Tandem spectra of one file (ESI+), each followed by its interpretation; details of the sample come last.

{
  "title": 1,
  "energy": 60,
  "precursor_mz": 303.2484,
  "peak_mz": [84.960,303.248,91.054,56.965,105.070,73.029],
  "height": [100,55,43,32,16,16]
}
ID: Low-mass fragments fit 91.054 C7H7+, 73.029 C3H5O2+. Commonly read as 91.054 (benzyl or tropylium), though other structures fit. RT = 10.6 min

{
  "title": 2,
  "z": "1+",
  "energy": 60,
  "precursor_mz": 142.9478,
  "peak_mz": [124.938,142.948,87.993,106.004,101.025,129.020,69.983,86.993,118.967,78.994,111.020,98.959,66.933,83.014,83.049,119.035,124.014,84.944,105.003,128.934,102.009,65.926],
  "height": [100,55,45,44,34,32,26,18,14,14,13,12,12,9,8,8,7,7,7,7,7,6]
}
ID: Precursor loses H2O to 124.938. RT = 11.7 min

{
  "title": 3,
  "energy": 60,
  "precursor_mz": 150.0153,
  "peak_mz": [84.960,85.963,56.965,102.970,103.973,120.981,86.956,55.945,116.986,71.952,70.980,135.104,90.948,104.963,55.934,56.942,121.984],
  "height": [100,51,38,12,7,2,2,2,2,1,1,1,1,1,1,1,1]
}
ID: Likely inorganic or metal-containing ion. Estimated probability 0.80. RT = 11.9 min

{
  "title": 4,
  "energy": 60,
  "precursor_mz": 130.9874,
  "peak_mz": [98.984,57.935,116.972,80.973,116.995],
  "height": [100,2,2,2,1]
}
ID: Likely inorganic or metal-containing ion. Estimated probability 0.80. The spectrum may be mixed. RT = 13.2 min

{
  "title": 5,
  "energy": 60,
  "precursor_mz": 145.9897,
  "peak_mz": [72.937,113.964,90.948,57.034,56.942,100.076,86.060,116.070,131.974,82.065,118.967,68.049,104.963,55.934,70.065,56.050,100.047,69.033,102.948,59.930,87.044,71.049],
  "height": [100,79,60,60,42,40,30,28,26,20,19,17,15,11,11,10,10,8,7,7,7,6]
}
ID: Reads as iron adduct ion (FeC3H8NO2+). Estimated probability 0.97. The spectrum may be mixed. RT = 13.6 min

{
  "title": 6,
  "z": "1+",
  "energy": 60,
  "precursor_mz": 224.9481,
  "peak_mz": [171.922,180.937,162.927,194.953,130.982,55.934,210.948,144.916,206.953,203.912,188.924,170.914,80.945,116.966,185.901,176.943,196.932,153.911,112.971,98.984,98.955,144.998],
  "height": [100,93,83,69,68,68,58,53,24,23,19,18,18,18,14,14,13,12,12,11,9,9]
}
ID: Likely inorganic or metal-containing ion. Estimated probability 0.80. The spectrum may be mixed. RT = 14.2 min

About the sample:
MS platform: Thermo Q Exactive Orbitrap
Study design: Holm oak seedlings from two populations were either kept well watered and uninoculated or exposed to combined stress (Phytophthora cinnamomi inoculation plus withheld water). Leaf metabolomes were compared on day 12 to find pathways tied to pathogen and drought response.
Run details: method: positive mode; run type: pooled QC; chromatography: Reversed phase; ACQUITY UPLC BEH C18 (100 x 2.1mm,1.7um); material: Plant
Project: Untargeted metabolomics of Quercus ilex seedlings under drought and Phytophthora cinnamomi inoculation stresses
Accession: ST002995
